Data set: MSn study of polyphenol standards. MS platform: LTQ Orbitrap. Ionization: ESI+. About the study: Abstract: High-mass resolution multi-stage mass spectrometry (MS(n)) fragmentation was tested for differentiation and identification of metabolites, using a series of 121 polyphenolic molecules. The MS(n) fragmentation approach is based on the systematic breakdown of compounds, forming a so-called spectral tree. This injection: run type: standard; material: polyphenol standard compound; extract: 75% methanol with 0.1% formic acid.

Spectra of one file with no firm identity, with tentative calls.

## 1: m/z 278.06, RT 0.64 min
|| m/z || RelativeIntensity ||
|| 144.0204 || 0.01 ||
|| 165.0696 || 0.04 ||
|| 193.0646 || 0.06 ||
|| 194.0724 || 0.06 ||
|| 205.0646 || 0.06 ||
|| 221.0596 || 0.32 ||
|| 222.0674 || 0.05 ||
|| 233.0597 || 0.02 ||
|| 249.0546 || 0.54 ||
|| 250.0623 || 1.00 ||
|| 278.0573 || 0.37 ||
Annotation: Likely metal adduct ion.

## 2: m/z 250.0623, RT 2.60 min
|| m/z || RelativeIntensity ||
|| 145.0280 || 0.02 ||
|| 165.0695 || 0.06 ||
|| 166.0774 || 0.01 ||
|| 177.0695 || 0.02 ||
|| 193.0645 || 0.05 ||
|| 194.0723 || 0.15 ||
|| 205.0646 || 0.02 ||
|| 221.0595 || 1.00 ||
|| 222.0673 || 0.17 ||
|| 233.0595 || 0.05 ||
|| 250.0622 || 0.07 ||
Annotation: Formula: undetermined. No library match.

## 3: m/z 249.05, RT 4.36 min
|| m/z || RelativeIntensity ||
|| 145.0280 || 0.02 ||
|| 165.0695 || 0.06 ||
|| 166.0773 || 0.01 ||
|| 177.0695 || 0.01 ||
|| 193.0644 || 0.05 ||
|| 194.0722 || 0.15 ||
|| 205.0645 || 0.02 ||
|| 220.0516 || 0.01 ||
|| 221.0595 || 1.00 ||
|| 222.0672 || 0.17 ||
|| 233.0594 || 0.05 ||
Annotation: Formula: undetermined. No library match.
